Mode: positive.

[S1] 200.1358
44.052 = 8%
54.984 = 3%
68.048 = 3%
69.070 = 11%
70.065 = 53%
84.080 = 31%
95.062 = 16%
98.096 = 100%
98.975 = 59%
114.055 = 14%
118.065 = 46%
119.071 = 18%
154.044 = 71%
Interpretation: No confident formula. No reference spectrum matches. Retention time: 325 s.

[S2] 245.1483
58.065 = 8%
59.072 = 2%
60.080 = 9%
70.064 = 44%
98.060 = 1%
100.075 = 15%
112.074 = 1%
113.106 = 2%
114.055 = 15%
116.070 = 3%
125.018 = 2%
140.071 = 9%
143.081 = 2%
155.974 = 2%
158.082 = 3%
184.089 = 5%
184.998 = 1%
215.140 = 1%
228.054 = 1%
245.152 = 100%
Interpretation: Low-mass fragments fit 140.071 C7H10NO2+, 116.070 C5H10NO2+, 114.055 C5H8NO2+, 113.106 C6H13N2+, 70.064 C4H8N+, 60.080 C3H10N+, 58.065 C3H8N+. Often a marker: 70.064 (proline immonium); isomers are possible. Formula candidates: C11H21N2O4+ 0.46. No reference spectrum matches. Retention time: 325 s.

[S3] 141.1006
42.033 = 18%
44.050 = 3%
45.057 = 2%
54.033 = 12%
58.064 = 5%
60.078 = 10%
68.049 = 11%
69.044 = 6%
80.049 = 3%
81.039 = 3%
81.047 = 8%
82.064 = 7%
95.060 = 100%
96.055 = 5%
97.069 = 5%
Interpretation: Likely formula C7H12N2O ([M+H]+, ion C7H13N2O+). Likely class: Azoles. Retention time: 326 s.
Peak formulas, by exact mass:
  42.033 C2H4N+
  54.033 C3H4N+
  58.064 C3H8N+
  68.049 C4H6N+
  69.044 C3H5N2+
  82.064 C5H8N+
  95.060 C5H7N2+
Possible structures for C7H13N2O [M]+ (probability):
  (1-ethyl-3-methylimidazol-3-ium-2-yl)methanol, CCn1cc[n+](C)c1CO (8%)
  2-(1,3-dimethylimidazol-1-ium-2-yl)ethanol, Cn1cc[n+](C)c1CCO (7%)
  other (85%)

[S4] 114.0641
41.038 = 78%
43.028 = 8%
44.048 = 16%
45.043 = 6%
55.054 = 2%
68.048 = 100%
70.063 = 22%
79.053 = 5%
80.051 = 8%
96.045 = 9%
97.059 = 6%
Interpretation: Low-mass fragments fit 70.063 C4H8N+, 44.048 C2H6N+, 41.038 C3H5+. Often a marker: 70.063 (proline immonium); isomers are possible. Formula candidates: C4H8N3O+ 0.37. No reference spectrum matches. Retention time: 325 s.

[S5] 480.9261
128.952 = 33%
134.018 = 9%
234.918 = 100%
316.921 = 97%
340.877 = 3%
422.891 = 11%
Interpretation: Reads as inorganic or metal-containing ion. Retention time: 329 s.

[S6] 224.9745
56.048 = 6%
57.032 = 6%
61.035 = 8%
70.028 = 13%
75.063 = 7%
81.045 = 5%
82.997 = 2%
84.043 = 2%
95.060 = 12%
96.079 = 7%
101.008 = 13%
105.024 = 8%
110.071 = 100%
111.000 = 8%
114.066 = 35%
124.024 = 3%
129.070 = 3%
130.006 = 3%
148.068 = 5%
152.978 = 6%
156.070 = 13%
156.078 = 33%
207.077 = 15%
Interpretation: No confident formula. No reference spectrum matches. Retention time: 325 s.

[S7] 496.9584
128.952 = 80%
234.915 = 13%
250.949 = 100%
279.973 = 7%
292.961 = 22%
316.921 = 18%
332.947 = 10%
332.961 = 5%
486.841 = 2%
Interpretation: Reads as inorganic or metal-containing ion. Retention time: 328 s.

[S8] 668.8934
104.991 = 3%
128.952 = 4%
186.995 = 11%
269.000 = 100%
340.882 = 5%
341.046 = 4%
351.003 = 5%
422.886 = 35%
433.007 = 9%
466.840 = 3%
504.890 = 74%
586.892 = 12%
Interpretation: Reads as inorganic or metal-containing ion. A better scan would help confirm this. Retention time: 329 s.

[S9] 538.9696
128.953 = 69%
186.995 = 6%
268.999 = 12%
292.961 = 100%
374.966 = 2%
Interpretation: Reads as inorganic or metal-containing ion. Retention time: 328 s.

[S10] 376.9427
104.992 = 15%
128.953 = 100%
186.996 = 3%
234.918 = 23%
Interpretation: Reads as inorganic or metal-containing ion. Retention time: 327 s.

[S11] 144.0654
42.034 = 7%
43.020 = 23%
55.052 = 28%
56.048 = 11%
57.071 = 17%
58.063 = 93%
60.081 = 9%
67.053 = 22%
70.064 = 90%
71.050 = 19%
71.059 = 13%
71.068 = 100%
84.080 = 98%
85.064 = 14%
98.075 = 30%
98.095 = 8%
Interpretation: Low-mass fragments fit 84.080 C5H10N+, 70.064 C4H8N+, 57.071 C4H9+, 56.048 C3H6N+, 55.052 C4H7+, 42.034 C2H4N+. Often a marker: 84.080 (lysine or pipecolate immonium), 70.064 (proline immonium); isomers are possible. No confident formula. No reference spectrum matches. Retention time: 326 s.

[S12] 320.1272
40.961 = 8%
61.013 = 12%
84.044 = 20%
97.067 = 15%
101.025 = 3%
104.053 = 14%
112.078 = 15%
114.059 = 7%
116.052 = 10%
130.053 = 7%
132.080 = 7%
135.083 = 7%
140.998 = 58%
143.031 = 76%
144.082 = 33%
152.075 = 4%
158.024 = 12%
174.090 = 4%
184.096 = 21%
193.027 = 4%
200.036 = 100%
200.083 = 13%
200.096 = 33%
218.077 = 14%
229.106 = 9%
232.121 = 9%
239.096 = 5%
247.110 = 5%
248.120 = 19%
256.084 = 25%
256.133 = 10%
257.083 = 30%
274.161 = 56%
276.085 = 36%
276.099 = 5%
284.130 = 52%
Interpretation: Formula candidates: C17H19FNO4+ 0.20. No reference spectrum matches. Retention time: 325 s.

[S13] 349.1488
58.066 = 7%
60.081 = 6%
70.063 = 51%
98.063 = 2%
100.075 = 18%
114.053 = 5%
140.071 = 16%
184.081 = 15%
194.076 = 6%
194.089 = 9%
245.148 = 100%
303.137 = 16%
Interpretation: Low-mass fragments fit 70.063 C4H8N+, 60.081 C3H10N+, 58.066 C3H8N+. Often a marker: 70.063 (proline immonium); isomers are possible. Formula candidates: C16H21N4O5+ 0.33. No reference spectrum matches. Retention time: 325 s.

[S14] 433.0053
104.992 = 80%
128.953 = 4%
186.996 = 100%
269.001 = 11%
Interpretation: Reads as salt cluster ion (C10H15O10Na6+). Retention time: 327 s.

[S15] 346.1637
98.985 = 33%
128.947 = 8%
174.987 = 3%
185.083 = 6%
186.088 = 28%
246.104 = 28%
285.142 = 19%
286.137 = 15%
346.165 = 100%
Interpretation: Formula candidates: C19H25ClN3O+ 0.12. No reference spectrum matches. Retention time: 326 s.

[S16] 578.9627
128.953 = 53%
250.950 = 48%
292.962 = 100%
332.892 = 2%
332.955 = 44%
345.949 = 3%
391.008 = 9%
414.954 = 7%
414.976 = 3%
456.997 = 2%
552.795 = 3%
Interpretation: Reads as inorganic or metal-containing ion. Retention time: 327 s.

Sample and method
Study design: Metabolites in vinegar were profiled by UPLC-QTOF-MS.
Preparation in this study: UPLC-QTOF-MS of vinegar, positive mode.
Run details: method: positive mode UPLC-QTOF; run type: pooled QC
Data set: Analysis of metabolites in vinegar using UPLC-Qtof-MS
